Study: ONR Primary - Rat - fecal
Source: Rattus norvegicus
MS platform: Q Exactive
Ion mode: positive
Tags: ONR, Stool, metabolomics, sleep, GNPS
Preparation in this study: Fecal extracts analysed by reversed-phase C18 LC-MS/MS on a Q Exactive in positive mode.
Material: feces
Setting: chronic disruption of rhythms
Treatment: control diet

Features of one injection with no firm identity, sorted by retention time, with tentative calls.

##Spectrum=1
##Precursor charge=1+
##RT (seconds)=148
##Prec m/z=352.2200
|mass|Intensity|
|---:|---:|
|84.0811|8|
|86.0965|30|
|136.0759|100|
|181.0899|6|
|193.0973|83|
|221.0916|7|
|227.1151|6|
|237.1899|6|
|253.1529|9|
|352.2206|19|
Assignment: C16H31N3NaO4+; most likely C16H31N3O4 as [M+Na]+. No structure assigned. A better scan would help confirm this. Estimated probability 0.78.
Assigned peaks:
84.0811: C5H10N+
86.0965: C5H12N+
136.0759: C8H10NO+
193.0973: C10H13N2O2+
253.1529: C11H22N2NaO3+ (loss of C5H9NO)
352.2206: C16H31N3NaO4+ precursor

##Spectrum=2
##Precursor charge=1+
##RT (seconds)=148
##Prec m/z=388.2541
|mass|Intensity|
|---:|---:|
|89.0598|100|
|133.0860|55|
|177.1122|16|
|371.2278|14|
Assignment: [M+NH4]+ of C16H34O9, probably Octaethylene glycol, OCCOCCOCCOCCOCCOCCOCCOCCO. Class: Organooxygen compounds. Estimated probability 0.90.
Assigned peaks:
89.0598: C4H9O2+ (*CCOCCO)
133.0860: C6H13O3+ (*CCOCCOCCO)
177.1122: C8H17O4+ (*CCOCCOCCOCCO)
371.2278: C16H35O9+ (loss of NH3)
Ranked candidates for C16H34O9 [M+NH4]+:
Octaethylene glycol, OCCOCCOCCOCCOCCOCCOCCOCCO: 90%
none of these: 10%

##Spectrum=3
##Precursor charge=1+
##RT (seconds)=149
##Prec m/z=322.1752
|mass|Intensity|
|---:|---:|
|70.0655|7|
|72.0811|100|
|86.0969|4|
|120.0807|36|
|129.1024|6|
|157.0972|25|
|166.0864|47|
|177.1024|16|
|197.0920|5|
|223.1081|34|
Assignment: [M+H]+ of C16H23N3O4; probably Val-Gly-Phe, CC(C)C(N)C(=O)NCC(=O)NC(Cc1ccccc1)C(=O)O or a near isomer. Class: Polypeptides. Estimated probability 0.71.
Assigned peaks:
70.0655: C4H8N+
72.0811: C4H10N+
86.0969: C5H12N+
120.0807: C8H10N+
129.1024: C6H13N2O+
157.0972: C7H13N2O2+
166.0864: C9H12NO2+
177.1024: C10H13N2O+
197.0920: C9H13N2O3+
223.1081: C11H15N2O3+ (loss of C5H9NO)
Ranked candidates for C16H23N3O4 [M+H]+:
Val-Gly-Phe, CC(C)C(N)C(=O)NCC(=O)NC(Cc1ccccc1)C(=O)O: 71%
none of these: 29%

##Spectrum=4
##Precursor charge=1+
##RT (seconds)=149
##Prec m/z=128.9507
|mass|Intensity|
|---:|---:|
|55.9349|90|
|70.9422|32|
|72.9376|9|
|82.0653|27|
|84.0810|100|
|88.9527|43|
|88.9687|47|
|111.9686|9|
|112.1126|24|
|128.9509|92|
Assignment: Reads as inorganic or metal-containing ion. Estimated probability 0.80.

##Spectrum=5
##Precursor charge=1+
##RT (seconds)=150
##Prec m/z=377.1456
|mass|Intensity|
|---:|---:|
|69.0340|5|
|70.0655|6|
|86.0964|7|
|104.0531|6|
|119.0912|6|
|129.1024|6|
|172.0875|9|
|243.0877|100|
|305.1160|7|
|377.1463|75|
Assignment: [M+H]+ of C17H20N4O6, probably Riboflavin, Cc1cc2nc3c(=O)[nH]c(=O)nc-3n(CC(O)C(O)C(O)CO)c2cc1C. Class: Pteridines and derivatives. Estimated probability 0.86.
Assigned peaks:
69.0340: C4H5O+
70.0655: C4H8N+
86.0964: C5H12N+
129.1024: C6H13N2O+
172.0875: C10H10N3+
243.0877: C12H11N4O2+ (*n1c2nc(=O)[nH]c(=O)c-2nc2cc(C)c(C)cc21)
377.1463: C17H21N4O6+ precursor
Ranked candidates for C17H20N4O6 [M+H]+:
Riboflavin, Cc1cc2nc3c(=O)[nH]c(=O)nc-3n(CC(O)C(O)C(O)CO)c2cc1C: 86%
none of these: 14%

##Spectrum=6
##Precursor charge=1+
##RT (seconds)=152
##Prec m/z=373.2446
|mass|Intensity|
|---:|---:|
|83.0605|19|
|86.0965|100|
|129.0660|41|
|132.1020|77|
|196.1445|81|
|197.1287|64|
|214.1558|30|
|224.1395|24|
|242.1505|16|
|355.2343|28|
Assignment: Tentatively Gln-Leu-Ile, CCC(C)C(NC(=O)C(CC(C)C)NC(=O)C(N)CCC(N)=O)C(=O)O or a related isomer (C17H32N4O5, [M+H]+). Estimated probability 0.52.
Assigned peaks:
83.0605: C4H7N2+
86.0965: C5H12N+
129.0660: C5H9N2O2+
132.1020: C6H14NO2+
196.1445: C10H18N3O+
197.1287: C10H17N2O2+
214.1558: C10H20N3O2+
224.1395: C11H18N3O2+
242.1505: C11H20N3O3+
355.2343: C17H31N4O4+ (loss of H2O)
Ranked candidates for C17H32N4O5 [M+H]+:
Gln-Ile-Leu, CCC(C)C(NC(=O)C(N)CCC(N)=O)C(=O)NC(CC(C)C)C(=O)O: 8%
Gln-Leu-Ile, CCC(C)C(NC(=O)C(CC(C)C)NC(=O)C(N)CCC(N)=O)C(=O)O: 5%
Gln-Leu-Leu, CC(C)CC(NC(=O)C(CC(C)C)NC(=O)C(N)CCC(N)=O)C(=O)O: 5%
none of these: 82%

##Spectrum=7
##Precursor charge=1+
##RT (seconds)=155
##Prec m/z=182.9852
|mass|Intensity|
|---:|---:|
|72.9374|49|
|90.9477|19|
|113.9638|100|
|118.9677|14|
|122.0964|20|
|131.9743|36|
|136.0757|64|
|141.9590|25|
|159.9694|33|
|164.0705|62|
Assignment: Probably not a sample metabolite as such: iron adduct ion, FeC5H7N2O2+. A better scan would help confirm this. Estimated probability 0.92.

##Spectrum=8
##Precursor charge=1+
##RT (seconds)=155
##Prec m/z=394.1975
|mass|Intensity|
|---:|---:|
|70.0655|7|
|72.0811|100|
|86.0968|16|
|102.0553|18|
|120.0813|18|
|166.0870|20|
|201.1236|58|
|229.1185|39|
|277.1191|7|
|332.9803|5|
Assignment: Tentatively Val-Glu-Phe, CC(C)C(N)C(=O)NC(CCC(=O)O)C(=O)NC(Cc1ccccc1)C(=O)O or a related isomer (C19H27N3O6, [M+H]+). Class: Carboxylic acids and derivatives. Estimated probability 0.70.
Assigned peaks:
70.0655: C4H8N+
72.0811: C4H10N+
86.0968: C5H12N+
102.0553: C4H8NO2+
120.0813: C8H10N+
166.0870: C9H12NO2+
201.1236: C9H17N2O3+
229.1185: C10H17N2O4+
277.1191: C14H17N2O4+
Ranked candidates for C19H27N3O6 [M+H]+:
Val-Glu-Phe, CC(C)C(N)C(=O)NC(CCC(=O)O)C(=O)NC(Cc1ccccc1)C(=O)O: 70%
none of these: 30%

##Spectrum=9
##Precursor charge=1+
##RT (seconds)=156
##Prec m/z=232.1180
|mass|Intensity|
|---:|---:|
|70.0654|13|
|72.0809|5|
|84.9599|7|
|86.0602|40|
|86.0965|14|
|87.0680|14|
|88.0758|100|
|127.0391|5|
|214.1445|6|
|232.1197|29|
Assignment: The ion is C10H18NO5+. A better scan would help confirm this. Estimated probability 0.94.
Assigned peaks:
70.0654: C4H8N+
72.0809: C4H10N+
86.0602: C4H8NO+
86.0965: C5H12N+
88.0758: C4H10NO+
127.0391: C6H7O3+
232.1197: C10H18NO5+ precursor

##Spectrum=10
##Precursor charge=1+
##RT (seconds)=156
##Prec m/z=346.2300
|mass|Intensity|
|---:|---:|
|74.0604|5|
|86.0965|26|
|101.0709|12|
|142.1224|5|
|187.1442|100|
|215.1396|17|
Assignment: Small ions: 101.0709 C4H9N2O+, 86.0965 C5H12N+. Commonly read as 86.0965 (leucine or isoleucine immonium), though other structures fit.

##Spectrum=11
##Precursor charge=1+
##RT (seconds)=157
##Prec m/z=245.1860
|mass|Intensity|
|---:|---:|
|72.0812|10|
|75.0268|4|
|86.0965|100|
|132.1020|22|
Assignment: Tentatively H-Leu-Ile-OH, CCC(C)C(NC(=O)C(N)CC(C)C)C(=O)O or a related isomer (C12H24N2O3, [M+H]+). Class: Carboxylic acids and derivatives. Estimated probability 0.52.
Assigned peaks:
72.0812: C4H10N+
86.0965: C5H12N+
132.1020: C6H14NO2+
Ranked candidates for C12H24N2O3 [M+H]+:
Leucylleucine, CC(C)CC(N)C(=O)NC(CC(C)C)C(=O)O: 30%
H-Leu-Ile-OH, CCC(C)C(NC(=O)C(N)CC(C)C)C(=O)O: 12%
H-Ile-Leu-OH, CCC(C)C(N)C(=O)NC(CC(C)C)C(=O)O: 3%
none of these: 55%

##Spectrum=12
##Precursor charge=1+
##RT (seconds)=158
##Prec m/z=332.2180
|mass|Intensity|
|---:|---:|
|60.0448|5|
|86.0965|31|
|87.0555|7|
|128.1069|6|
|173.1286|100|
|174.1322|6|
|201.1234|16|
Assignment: Tentatively Ser-Ile-Leu, CCC(C)C(NC(=O)C(N)CO)C(=O)NC(CC(C)C)C(=O)O or a related isomer (C15H29N3O5, [M+H]+). Class: Carboxylic acids and derivatives. Estimated probability 0.51.
Assigned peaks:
60.0448: C2H6NO+
86.0965: C5H12N+
87.0555: C3H7N2O+
128.1069: C7H14NO+
173.1286: C8H17N2O2+
201.1234: C9H17N2O3+
Ranked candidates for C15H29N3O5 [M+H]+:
Ser-Ile-Ile, CCC(C)C(NC(=O)C(NC(=O)C(N)CO)C(C)CC)C(=O)O: 16%
Ser-Ile-Leu, CCC(C)C(NC(=O)C(N)CO)C(=O)NC(CC(C)C)C(=O)O: 10%
Ser-Leu-Leu, CC(C)CC(NC(=O)C(CC(C)C)NC(=O)C(N)CO)C(=O)O: 4%
Ser-Leu-Ile, CCC(C)C(NC(=O)C(CC(C)C)NC(=O)C(N)CO)C(=O)O: 4%
none of these: 66%

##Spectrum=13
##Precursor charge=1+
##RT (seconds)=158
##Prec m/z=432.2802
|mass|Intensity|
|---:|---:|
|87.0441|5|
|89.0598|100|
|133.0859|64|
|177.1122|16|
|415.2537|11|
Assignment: [M+NH4]+ of C18H38O10, probably Nonaethylene glycol, OCCOCCOCCOCCOCCOCCOCCOCCOCCO. Class: Organooxygen compounds. Estimated probability 0.88.
Assigned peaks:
87.0441: C4H7O2+
89.0598: C4H9O2+ (*CCOCCO)
133.0859: C6H13O3+ (*CCOCCOCCO)
177.1122: C8H17O4+ (*CCOCCOCCOCCO)
415.2537: C18H39O10+ (loss of NH3)
Ranked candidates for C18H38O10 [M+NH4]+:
Nonaethylene glycol, OCCOCCOCCOCCOCCOCCOCCOCCOCCO: 88%
none of these: 12%

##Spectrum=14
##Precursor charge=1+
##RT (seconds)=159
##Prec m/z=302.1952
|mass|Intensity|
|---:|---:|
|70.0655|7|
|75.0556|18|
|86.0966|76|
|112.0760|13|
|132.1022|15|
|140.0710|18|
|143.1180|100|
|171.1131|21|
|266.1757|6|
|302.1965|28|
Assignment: Best ion formula, uncertain: C15H28NO5+. A better scan would help confirm this.

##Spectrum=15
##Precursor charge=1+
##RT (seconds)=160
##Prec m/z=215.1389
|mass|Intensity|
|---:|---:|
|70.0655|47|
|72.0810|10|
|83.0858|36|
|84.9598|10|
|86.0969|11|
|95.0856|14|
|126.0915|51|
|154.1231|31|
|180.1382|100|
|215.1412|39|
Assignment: C10H19N2O3+; most likely C10H18N2O3 as [M+H]+. No structure assigned. A better scan would help confirm this. Estimated probability 0.90.
Assigned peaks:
70.0655: C4H8N+
72.0810: C4H10N+
83.0858: C6H11+
86.0969: C5H12N+
95.0856: C7H11+
126.0915: C7H12NO+ (loss of C3H7NO2)
154.1231: C9H16NO+ (loss of CH3NO2)
215.1412: C10H19N2O3+ precursor
Ranked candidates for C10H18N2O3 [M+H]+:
Dethiobiotin, CC1NC(=O)NC1CCCCCC(=O)O: 15%
none of these: 85%

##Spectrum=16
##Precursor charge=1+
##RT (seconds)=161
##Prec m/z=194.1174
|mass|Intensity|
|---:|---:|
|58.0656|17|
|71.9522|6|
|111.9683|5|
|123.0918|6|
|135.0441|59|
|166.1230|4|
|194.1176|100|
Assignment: Tentatively (4-carboxyphenyl)methyl-trimethylazanium, C[N+](C)(C)Cc1ccc(C(=O)O)cc1 or a related isomer (C11H16NO2, [M]+). Estimated probability 0.51.
Assigned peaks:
58.0656: C3H8N+
135.0441: C8H7O2+ (loss of C3H9N)
166.1230: C10H16NO+ (loss of CO)
194.1176: C11H16NO2+ precursor
Ranked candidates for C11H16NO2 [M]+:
(4-carboxyphenyl)methyl-trimethylazanium, C[N+](C)(C)Cc1ccc(C(=O)O)cc1: 29%
(3-carboxyphenyl)methyl-trimethylazanium, C[N+](C)(C)Cc1cccc(C(=O)O)c1: 3%
none of these: 68%

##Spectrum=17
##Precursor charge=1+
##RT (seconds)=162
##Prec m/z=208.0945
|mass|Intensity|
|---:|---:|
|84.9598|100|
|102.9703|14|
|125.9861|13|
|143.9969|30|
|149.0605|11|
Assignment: The ion is C9H15NNaO3+. This ion alone may not settle the call. Some main peaks are unassigned, so the spectrum may be mixed.

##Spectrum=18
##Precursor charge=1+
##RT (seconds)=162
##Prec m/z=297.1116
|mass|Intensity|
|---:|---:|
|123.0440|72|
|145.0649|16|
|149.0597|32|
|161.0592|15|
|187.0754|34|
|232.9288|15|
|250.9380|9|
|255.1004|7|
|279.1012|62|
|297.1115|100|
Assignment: C18H17O4+; most likely C18H16O4 as [M+H]+. No structure assigned. Estimated probability 0.72.
Assigned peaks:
123.0440: C7H7O2+
145.0649: C10H9O+
149.0597: C9H9O2+
161.0592: C10H9O2+
187.0754: C12H11O2+
279.1012: C18H15O3+ (loss of H2O)
297.1115: C18H17O4+ precursor

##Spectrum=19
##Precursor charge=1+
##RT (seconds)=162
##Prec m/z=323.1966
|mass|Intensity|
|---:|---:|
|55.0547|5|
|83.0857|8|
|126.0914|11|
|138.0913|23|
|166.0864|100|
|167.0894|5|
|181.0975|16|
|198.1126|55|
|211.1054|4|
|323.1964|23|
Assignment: Best ion formula, uncertain: C17H27N2O4+. This spectrum alone may not be enough to confirm it. Estimated probability 0.66.
Assigned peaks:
55.0547: C4H7+
83.0857: C6H11+
126.0914: C7H12NO+
138.0913: C8H12NO+
166.0864: C9H12NO2+
181.0975: C9H13N2O2+
198.1126: C10H16NO3+
323.1964: C17H27N2O4+ precursor

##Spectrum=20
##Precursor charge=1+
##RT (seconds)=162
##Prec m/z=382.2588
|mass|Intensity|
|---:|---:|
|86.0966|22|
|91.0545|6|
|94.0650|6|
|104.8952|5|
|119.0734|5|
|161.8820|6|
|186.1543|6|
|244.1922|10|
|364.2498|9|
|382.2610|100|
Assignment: Best ion formula, uncertain: C21H36NO5+. Estimated probability 0.85.
Assigned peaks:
86.0966: C5H12N+
91.0545: C7H7+
94.0650: C6H8N+
119.0734: C8H9N+•
364.2498: C21H34NO4+ (loss of H2O)
382.2610: C21H36NO5+ precursor
Ranked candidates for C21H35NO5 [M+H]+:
CCN(CC)CCC(OC(=O)O)C(CCO)CCCOCc1ccccc1: 13%
none of these: 87%

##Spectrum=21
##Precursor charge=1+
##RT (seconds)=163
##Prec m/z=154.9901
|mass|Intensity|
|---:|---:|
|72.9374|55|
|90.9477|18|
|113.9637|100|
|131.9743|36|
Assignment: Reads as inorganic or metal-containing ion. Estimated probability 0.80.

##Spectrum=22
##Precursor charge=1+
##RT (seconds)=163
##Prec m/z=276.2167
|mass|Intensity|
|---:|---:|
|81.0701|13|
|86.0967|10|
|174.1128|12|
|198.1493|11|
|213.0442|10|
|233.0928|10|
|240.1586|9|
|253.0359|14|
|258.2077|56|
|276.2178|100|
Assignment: Best ion formula, uncertain: C14H30NO4+.

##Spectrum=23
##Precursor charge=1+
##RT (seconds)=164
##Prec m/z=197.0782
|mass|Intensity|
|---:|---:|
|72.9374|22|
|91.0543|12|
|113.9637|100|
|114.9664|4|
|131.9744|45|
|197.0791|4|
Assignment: Reads as inorganic or metal-containing ion. Estimated probability 0.80.

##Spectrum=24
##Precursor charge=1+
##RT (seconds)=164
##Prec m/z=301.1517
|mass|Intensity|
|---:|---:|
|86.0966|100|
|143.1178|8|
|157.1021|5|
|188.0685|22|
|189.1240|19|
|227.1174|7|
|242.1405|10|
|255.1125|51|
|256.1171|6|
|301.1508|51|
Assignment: Best ion formula, uncertain: C15H22N2NaO3+. Estimated probability 0.50.
Assigned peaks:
86.0966: C5H12N+
143.1178: C7H15N2O+
157.1021: C12H13+
188.0685: C9H11NNaO2+
189.1240: C8H17N2O3+
227.1174: C14H15N2O+ (loss of CH7NaO2)
301.1508: C15H22N2NaO3+ precursor

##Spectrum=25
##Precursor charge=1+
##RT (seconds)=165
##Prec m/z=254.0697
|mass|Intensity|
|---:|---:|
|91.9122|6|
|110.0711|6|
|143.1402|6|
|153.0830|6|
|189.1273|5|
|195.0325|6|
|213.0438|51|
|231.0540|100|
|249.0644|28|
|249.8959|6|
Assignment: Reads as metal adduct ion. Estimated probability 0.73.

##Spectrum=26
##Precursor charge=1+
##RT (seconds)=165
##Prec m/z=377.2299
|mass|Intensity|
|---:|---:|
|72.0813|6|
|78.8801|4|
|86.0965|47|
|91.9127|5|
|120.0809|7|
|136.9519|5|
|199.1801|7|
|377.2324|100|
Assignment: Small ions: 120.0809 C8H10N+, 86.0965 C5H12N+, 72.0813 C4H10N+. Commonly read as 86.0965 (leucine or isoleucine immonium), though other structures fit.

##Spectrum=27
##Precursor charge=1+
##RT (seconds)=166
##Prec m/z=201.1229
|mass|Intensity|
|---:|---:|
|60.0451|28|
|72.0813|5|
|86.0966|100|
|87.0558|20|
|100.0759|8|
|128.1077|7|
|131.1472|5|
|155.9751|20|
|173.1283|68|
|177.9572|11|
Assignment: C9H17N2O3+; most likely C9H16N2O3 as [M+H]+. No structure assigned. Class: Carboxylic acids and derivatives. Estimated probability 0.82.
Assigned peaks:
60.0451: C2H6NO+
72.0813: C4H10N+
86.0966: C5H12N+
87.0558: C3H7N2O+
100.0759: C5H10NO+
128.1077: C7H14NO+ (loss of C2H3NO2)
173.1283: C8H17N2O2+ (loss of CO)
Ranked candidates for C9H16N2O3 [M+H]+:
Cyclo-(Ile-Ser), CCC(C)C1NC(=O)C(CO)NC1=O: 25%
CC(C)CC1N=C(O)C(CO)N=C1O: 19%
none of these: 56%

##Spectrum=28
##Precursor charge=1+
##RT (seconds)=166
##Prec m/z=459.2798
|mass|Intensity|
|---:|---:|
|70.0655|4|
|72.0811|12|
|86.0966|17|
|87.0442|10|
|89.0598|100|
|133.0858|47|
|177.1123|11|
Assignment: Small ions: 133.0858 C6H13O3+, 89.0598 C4H9O2+, 87.0442 C4H7O2+, 86.0966 C5H12N+, 72.0811 C4H10N+. Commonly read as 133.0858 (polyethylene glycol unit), 89.0598 (polyethylene glycol unit), 86.0966 (leucine or isoleucine immonium), though other structures fit.

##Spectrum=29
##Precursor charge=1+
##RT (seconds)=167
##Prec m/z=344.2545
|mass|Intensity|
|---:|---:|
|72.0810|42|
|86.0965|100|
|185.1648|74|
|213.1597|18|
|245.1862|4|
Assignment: Tentatively Val-Leu-Ile, CCC(C)C(NC(=O)C(CC(C)C)NC(=O)C(N)C(C)C)C(=O)O or a related isomer (C17H33N3O4, [M+H]+). Class: Polypeptides. Estimated probability 0.52.
Assigned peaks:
72.0810: C4H10N+
86.0965: C5H12N+
185.1648: C10H21N2O+
213.1597: C11H21N2O2+
245.1862: C12H25N2O3+ (loss of C5H9NO)
Ranked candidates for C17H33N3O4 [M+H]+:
Val-Ile-Ile, CCC(C)C(NC(=O)C(NC(=O)C(N)C(C)C)C(C)CC)C(=O)O: 6%
Val-Ile-Leu, CCC(C)C(NC(=O)C(N)C(C)C)C(=O)NC(CC(C)C)C(=O)O: 4%
Val-Leu-Ile, CCC(C)C(NC(=O)C(CC(C)C)NC(=O)C(N)C(C)C)C(=O)O: 3%
none of these: 87%

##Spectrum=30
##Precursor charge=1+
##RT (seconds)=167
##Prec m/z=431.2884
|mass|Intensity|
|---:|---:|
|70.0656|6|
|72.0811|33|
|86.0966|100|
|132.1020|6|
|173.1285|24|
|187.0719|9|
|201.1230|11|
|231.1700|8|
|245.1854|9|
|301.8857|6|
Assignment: Small ions: 173.1285 C8H17N2O2+, 132.1020 C6H14NO2+, 86.0966 C5H12N+, 72.0811 C4H10N+, 70.0656 C4H8N+. Commonly read as 86.0966 (leucine or isoleucine immonium), though other structures fit. Formula candidates: C25H39N2O4+ (score 0.16, explains 77%).

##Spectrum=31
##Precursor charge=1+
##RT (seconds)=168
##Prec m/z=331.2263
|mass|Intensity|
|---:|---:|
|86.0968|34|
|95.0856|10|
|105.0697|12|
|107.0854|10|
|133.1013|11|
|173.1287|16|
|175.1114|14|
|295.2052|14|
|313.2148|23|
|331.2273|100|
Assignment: Precursor loses 2 H2O to 295.2052. Small ions: 133.1013 C10H13+, 107.0854 C8H11+, 105.0697 C8H9+, 95.0856 C7H11+, 86.0968 C5H12N+. Commonly read as 86.0968 (leucine or isoleucine immonium), though other structures fit.

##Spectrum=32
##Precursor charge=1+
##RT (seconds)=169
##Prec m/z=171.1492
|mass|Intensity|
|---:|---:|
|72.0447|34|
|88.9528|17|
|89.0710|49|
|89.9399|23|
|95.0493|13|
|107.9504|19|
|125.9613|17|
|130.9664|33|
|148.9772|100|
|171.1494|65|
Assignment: Best ion formula, uncertain: C9H19N2O+. Some main peaks are unassigned, so the spectrum may be mixed.

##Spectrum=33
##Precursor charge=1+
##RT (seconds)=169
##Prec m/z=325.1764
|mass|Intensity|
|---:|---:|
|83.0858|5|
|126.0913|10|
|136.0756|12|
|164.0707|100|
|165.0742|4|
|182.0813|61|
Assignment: Best ion formula, uncertain: C19H26NaO3+. This ion alone may not settle the call. Some main peaks are unassigned, so the spectrum may be mixed.

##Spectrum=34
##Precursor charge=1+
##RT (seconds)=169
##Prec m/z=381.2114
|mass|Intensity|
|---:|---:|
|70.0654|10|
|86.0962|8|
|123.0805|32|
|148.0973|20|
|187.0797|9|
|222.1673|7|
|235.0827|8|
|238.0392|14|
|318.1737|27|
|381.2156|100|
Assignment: Small ions: 148.0973 C6H14NO3+, 123.0805 C8H11O+, 86.0962 C5H12N+, 70.0654 C4H8N+. Commonly read as 86.0962 (leucine or isoleucine immonium), 70.0654 (proline immonium), though other structures fit.
